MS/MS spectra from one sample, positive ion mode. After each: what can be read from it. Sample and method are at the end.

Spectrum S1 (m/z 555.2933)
dominant: 155.010 [C3H8O5P+]	313.273 [C19H37O3+]
minor: 57.071 [C4H9+]	83.086 [C6H11+]	95.086 [C7H11+]	98.985 [H4O4P+]	109.102 [C8H13+]	239.237 [C16H31O+]	317.064 [C9H18O10P+]	405.471
Assignment: Probably LPI 16:0, C25H49O12P, as [M+H-H2O]+. (p = 0.82). It comes off at 19.2 min.

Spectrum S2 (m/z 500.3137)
dominant: 500.313 [C26H47NO6P+ (precursor)]
major: 86.097 [C5H12N+]
minor: 163.015 [C5H8O4P+]	218.039	218.046	441.240 [C23H38O6P+ (C3H9N lost)]
trace: 125.000 [C2H6O4P+]	184.073 [C5H15NO4P+]	372.710	430.924
Assignment: Tentatively the lipid LPC 18:3 (C26H48NO7P, [M+H-H2O]+). (p = 0.62). It comes off at 19.2 min.

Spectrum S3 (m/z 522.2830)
dominant: 184.073 [C5H15NO4P+]	337.273 [C21H37O3+]
major: 88.040 [C3H6NO2+]	104.107 [C5H14NO+]
minor: 105.111	106.050 [C3H8NO3+]	155.010 [C3H8O5P+]	185.076	186.077	263.237 [C18H31O+]
Assignment: Tentatively the lipid LPS 18:2 (C24H44NO9P, [M+H]+). The call may need more than this one scan. (p = 0.57). It comes off at 19.2 min.

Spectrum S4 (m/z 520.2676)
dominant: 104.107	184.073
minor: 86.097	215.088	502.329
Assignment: Fragments with one fitting formula: 104.107 C5H14NO+, 86.097 C5H12N+. Ranked ion formulas (unconfirmed): C29H39NNaO6+ (85% of fragment height). It comes off at 19.3 min.

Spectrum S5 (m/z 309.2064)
dominant: 137.060 [C8H9O2+]	277.180 [C17H25O3+ (CH4O lost)]
major: 249.185 [C16H25O2+ (C2H4O2 lost)]
minor: 111.044 [C6H7O2+]	169.045	203.179 [C15H23+]	231.174 [C16H23O+ (C2H6O3 lost)]	268.149	295.190 [C17H27O4+ (CH2 lost)]
trace: 221.190 [C15H25O+ (C3H4O3 lost)]
Assignment: Ion C18H29O4+, likely [M+H]+ of C18H28O4; structure open. (p = 0.79). It comes off at 19.3 min.

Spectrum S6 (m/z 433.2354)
dominant: 261.221 [C18H29O+]	335.258 [C21H35O3+ (H3PO4 lost)]
major: 155.010 [C3H8O5P+]	173.021 [C3H10O6P+]	243.211 [C18H27+]
minor: 98.985 [H4O4P+]	135.117 [C10H15+]	149.132 [C11H17+]	217.220	317.247
Assignment: Ion C21H38O7P+, likely [M+H]+ of C21H37O7P; structure open. (p = 0.88). It comes off at 19.3 min.

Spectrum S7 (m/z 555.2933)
dominant: 155.010 [C3H8O5P+]	313.273 [C19H37O3+]
major: 216.902
minor: 71.086 [C5H11+]	98.984 [H4O4P+]	123.117 [C9H15+]	216.909	239.236 [C16H31O+]	401.288 [C22H41O6+]	405.343
Assignment: Probably LPI 16:0, C25H49O12P, as [M+H-H2O]+. (p = 0.76). It comes off at 19.3 min.

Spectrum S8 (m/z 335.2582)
dominant: 335.258 [C21H35O3+ (precursor)]
minor: 67.055 [C5H7+]	81.070 [C6H9+]	93.070 [C7H9+]	95.086 [C7H11+]	107.086 [C8H11+]	109.101 [C8H13+]	121.101 [C9H13+]	133.101 [C10H13+]	135.117 [C10H15+]
Assignment: Tentatively the lipid MG 18:3 (C21H36O4, [M+H-H2O]+). (p = 0.67). It comes off at 19.3 min.

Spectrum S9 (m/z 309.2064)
dominant: 137.060 [C8H9O2+]	277.180 [C17H25O3+ (CH4O lost)]
major: 231.174 [C16H23O+ (C2H6O3 lost)]	249.185 [C16H25O2+ (C2H4O2 lost)]	295.190 [C17H27O4+ (CH2 lost)]
minor: 111.044 [C6H7O2+]	169.045	203.179 [C15H23+]	221.190 [C15H25O+ (C3H4O3 lost)]	288.160
Assignment: Ion C18H29O4+, likely [M+H]+ of C18H28O4; structure open. (p = 0.79). It comes off at 19.4 min.

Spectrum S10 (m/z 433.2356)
dominant: 261.221 [C18H29O+]	335.258 [C21H35O3+ (H3PO4 lost)]
major: 155.010 [C3H8O5P+]	173.021 [C3H10O6P+]	215.877	243.211 [C18H27+]
minor: 98.985 [H4O4P+]	135.117 [C10H15+]	149.132 [C11H17+]	317.248
Assignment: Ion C21H38O7P+, likely [M+H]+ of C21H37O7P; structure open. Class: Glycerophospholipids. (p = 0.88). It comes off at 19.4 min.

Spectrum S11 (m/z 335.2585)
dominant: 335.258 [C21H35O3+ (precursor)]
minor: 67.055 [C5H7+]	81.070 [C6H9+]	93.070 [C7H9+]	95.086 [C7H11+]	107.086 [C8H11+]	109.101 [C8H13+]	121.101 [C9H13+]	123.117 [C9H15+]	135.117 [C10H15+]
Assignment: Tentatively the lipid MG 18:3 (C21H36O4, [M+H-H2O]+). (p = 0.65). It comes off at 19.5 min.

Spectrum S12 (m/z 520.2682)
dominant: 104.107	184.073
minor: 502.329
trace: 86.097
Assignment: Ranked ion formulas (unconfirmed): C24H43NO9P+ (90% of fragment height). Top candidate: [M+H]+ of C24H42NO9P. Assuming C24H43NO9P+: main product ions: 184.073 C5H15NO4P+, 104.107 C5H14NO+, 86.097 C5H12N+. It comes off at 19.5 min.

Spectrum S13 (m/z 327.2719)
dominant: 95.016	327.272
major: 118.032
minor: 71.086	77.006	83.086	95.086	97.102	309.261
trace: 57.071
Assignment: Fragments with one fitting formula: 97.102 C7H13+, 95.086 C7H11+, 83.086 C6H11+, 71.086 C5H11+. It comes off at 19.6 min.

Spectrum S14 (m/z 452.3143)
dominant: 280.300 [C19H38N+]
major: 298.310 [C19H40NO+]
minor: 216.144	378.277 [C19H41NO4P+ (C3H6O2 lost)]	434.303 [C22H45NO5P+ (H2O lost)]	452.313 [C22H47NO6P+ (precursor)]
Assignment: Tentatively the lipid LPE O-17:1 (C22H46NO6P, [M+H]+). (p = 0.64). It comes off at 19.6 min.

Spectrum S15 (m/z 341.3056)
dominant: 341.305 [C21H41O3+ (precursor)]
minor: 57.071 [C4H9+]	71.086 [C5H11+]	81.070 [C6H9+]	83.086 [C6H11+]	85.102 [C6H13+]	95.086 [C7H11+]	97.102 [C7H13+]	109.101 [C8H13+]	285.279 [C18H37O2+ (C3H4O lost)]
Assignment: Tentatively the lipid MG 18:0 (C21H42O4, [M+H-H2O]+). (p = 0.53). It comes off at 19.6 min.

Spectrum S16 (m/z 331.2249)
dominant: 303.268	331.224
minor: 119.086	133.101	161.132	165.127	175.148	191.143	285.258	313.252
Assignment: Fragments with one fitting formula: 161.132 C12H17+, 133.101 C10H13+, 119.086 C9H11+. It comes off at 19.6 min.

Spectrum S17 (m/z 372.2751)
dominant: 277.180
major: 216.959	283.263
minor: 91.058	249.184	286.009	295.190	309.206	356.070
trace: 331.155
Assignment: Ranked ion formulas (unconfirmed): C20H38NO5+ (48% of fragment height). Assuming C20H38NO5+: peaks explained: 309.206 C18H29O4+, 295.190 C17H27O4+, 283.263 C18H35O2+, 277.180 C17H25O3+. It comes off at 19.6 min.

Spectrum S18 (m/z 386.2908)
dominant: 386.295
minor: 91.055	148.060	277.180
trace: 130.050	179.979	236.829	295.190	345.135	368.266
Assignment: Fragments with one fitting formula: 130.050 C5H8NO3+, 91.055 C7H7+. Ranked ion formulas (unconfirmed): C21H40NO5+ (34% of fragment height). It comes off at 19.6 min.

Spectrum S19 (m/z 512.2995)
dominant: 327.289 [C20H39O3+]
major: 88.040 [C3H6NO2+]
minor: 85.102 [C6H13+]	89.060 [C4H9O2+]	106.050 [C3H8NO3+]	133.086 [C6H13O3+]	155.010 [C3H8O5P+]	173.021 [C3H10O6P+]	340.285 [C20H38NO3+]	407.255 [C20H40O6P+]
Assignment: Tentatively the lipid LPS 17:0 (C23H46NO9P, [M+H]+). (p = 0.55). It comes off at 19.6 min.

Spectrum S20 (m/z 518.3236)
dominant: 104.107 [C5H14NO+]	184.073	459.248 [C21H41NaO7P+ (C3H9N lost)]
minor: 86.097 [C5H12N+]	146.982 [C2H5NaO4P+]	500.313 [C24H48NNaO6P+ (H2O lost)]	518.323 [C24H50NNaO7P+ (precursor)]
trace: 313.274 [C19H37O3+]
Assignment: Tentatively the lipid LPC 16:0 (C24H50NO7P, [M+Na]+). (p = 0.69). It comes off at 19.6 min.

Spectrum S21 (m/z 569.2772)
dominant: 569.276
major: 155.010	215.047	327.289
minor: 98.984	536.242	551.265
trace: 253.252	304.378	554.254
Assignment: Losses from the precursor: H2O to 551.265. Ranked ion formulas (unconfirmed): C27H46NaO9S+ (80% of fragment height). It comes off at 19.6 min.

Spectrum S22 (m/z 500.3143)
dominant: 500.313 [C26H47NO6P+ (precursor)]
minor: 86.097 [C5H12N+]	441.240 [C23H38O6P+ (C3H9N lost)]
trace: 81.070 [C6H9+]	125.000 [C2H6O4P+]	163.015 [C5H8O4P+]	181.026 [C5H10O5P+]	184.073 [C5H15NO4P+]	304.366	404.371
Assignment: Tentatively the lipid LPC 18:3 (C26H48NO7P, [M+H-H2O]+). (p = 0.63). It comes off at 19.7 min.

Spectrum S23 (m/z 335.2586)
dominant: 335.258 [C21H35O3+ (precursor)]
minor: 67.055 [C5H7+]	81.070 [C6H9+]	93.070 [C7H9+]	95.086 [C7H11+]	107.086 [C8H11+]	109.101 [C8H13+]	121.101 [C9H13+]	225.042	261.221 [C18H29O+ (C3H6O2 lost)]
Assignment: Tentatively the lipid MG 18:3 (C21H36O4, [M+H-H2O]+). (p = 0.65). It comes off at 19.7 min.

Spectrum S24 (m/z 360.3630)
dominant: 119.086 [C9H11+]	360.362 [C25H46N+ (precursor)]
minor: 240.268 [C16H34N+]
Assignment: [M]+ of C25H46N; a weak lead is (4-ethylphenyl)methyl-dimethyl-tetradecylazanium, CCCCCCCCCCCCCC[N+](C)(C)Cc1ccc(CC)cc1 or something close to it. Class: Benzene and substituted derivatives. (p = 0.62). It comes off at 19.7 min.
Candidates for C25H46N [M]+, with the chance of each: (4-ethylphenyl)methyl-dimethyl-tetradecylazanium, CCCCCCCCCCCCCC[N+](C)(C)Cc1ccc(CC)cc1 0.62; other 0.38

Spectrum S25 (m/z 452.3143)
dominant: 280.300 [C19H38N+]
major: 298.310 [C19H40NO+]
minor: 378.276 [C19H41NO4P+ (C3H6O2 lost)]	434.302 [C22H45NO5P+ (H2O lost)]	452.313 [C22H47NO6P+ (precursor)]
trace: 216.829
Assignment: Tentatively the lipid LPE O-17:1 (C22H46NO6P, [M+H]+). (p = 0.64). It comes off at 19.7 min.

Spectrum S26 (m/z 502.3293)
dominant: 502.329 [C26H49NO6P+ (precursor)]
minor: 86.097 [C5H12N+]	163.015 [C5H8O4P+]	443.256 [C23H40O6P+ (C3H9N lost)]
trace: 89.060	125.000 [C2H6O4P+]	181.026 [C5H10O5P+]	184.073 [C5H15NO4P+]	405.674	405.688
Assignment: Tentative composition C26H49NO6P+. Class: Glycerophospholipids. (p = 0.82). It comes off at 19.7 min.

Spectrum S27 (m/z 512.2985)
dominant: 327.289 [C20H39O3+]
major: 88.040 [C3H6NO2+]
minor: 85.102 [C6H13+]	89.060 [C4H9O2+]	106.050 [C3H8NO3+]	155.010 [C3H8O5P+]	215.843	215.849	340.284 [C20H38NO3+]	469.268
Assignment: Tentatively the lipid LPS 17:0 (C23H46NO9P, [M+H]+). (p = 0.54). It comes off at 19.8 min.

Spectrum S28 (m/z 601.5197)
dominant: 95.086 [C7H11+]	601.519 [C39H69O4+ (precursor)]
major: 81.070 [C6H9+]	85.102 [C6H13+]	93.070 [C7H9+]	109.101 [C8H13+]	121.101 [C9H13+]	135.117 [C10H15+]
minor: 67.055 [C5H7+]	71.086 [C5H11+]
Assignment: Ion C39H69O4+, likely [M+H-H2O]+ of C39H70O5; structure open. Class: Glycerolipids. (p = 0.88). It comes off at 19.8 min.

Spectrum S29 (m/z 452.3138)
dominant: 280.300 [C19H38N+]
major: 298.310 [C19H40NO+]
minor: 378.277 [C19H41NO4P+ (C3H6O2 lost)]	434.303 [C22H45NO5P+ (H2O lost)]	452.313 [C22H47NO6P+ (precursor)]
trace: 216.957
Assignment: Tentatively the lipid LPE O-17:1 (C22H46NO6P, [M+H]+). (p = 0.63). It comes off at 19.9 min.

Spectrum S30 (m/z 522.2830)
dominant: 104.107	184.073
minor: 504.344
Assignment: Ranked ion formulas (unconfirmed): C24H45NO9P+ (89% of fragment height); C29H41NNaO6+ (89% of fragment height). Top candidate: [M+H]+ of C24H44NO9P. Assuming C24H45NO9P+: fragment formulas: 184.073 C5H15NO4P+, 104.107 C5H14NO+. It comes off at 19.9 min.

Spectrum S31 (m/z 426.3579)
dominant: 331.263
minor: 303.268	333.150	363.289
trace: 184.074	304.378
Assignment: Ranked ion formulas (unconfirmed): C25H48NO4+ (43% of fragment height). Top candidate: [M+H]+ of C25H47NO4. Assuming C25H48NO4+: main product ions: 363.289 C23H39O3+, 331.263 C22H35O2+. It comes off at 19.9 min.

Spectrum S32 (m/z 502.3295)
dominant: 502.329 [C26H49NO6P+ (precursor)]
minor: 86.097 [C5H12N+]	163.016 [C5H8O4P+]	443.255 [C23H40O6P+ (C3H9N lost)]
trace: 95.086 [C7H11+]	125.000 [C2H6O4P+]	181.026 [C5H10O5P+]	184.073 [C5H15NO4P+]	405.675	405.706
Assignment: Tentative composition C26H49NO6P+. (p = 0.82). It comes off at 19.9 min.

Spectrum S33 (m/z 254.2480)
dominant: 254.248 [C16H32NO+ (precursor)]
major: 219.211 [C16H27+ (H2O + NH3 lost)]	237.221 [C16H29O+ (NH3 lost)]
minor: 69.071 [C5H9+]	83.086 [C6H11+]	95.086 [C7H11+]	97.102 [C7H13+]	114.092 [C6H12NO+]	135.117 [C10H15+]	149.132
Assignment: Ion C16H32NO+, likely [M+H]+ of C16H31NO; structure open. Class: Fatty Acyls. (p = 0.89). It comes off at 20.0 min.

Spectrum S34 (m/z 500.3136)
dominant: 500.313 [C26H47NO6P+ (precursor)]
major: 86.097 [C5H12N+]
minor: 163.015 [C5H8O4P+]	441.240 [C23H38O6P+ (C3H9N lost)]
trace: 125.000 [C2H6O4P+]	181.026 [C5H10O5P+]	184.073 [C5H15NO4P+]	304.366	405.352	405.366
Assignment: Tentatively the lipid LPC 18:3 (C26H48NO7P, [M+H-H2O]+). (p = 0.63). It comes off at 20.0 min.

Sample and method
Organism or sample type: Euploea core
Acquired on: Q Exactive
Study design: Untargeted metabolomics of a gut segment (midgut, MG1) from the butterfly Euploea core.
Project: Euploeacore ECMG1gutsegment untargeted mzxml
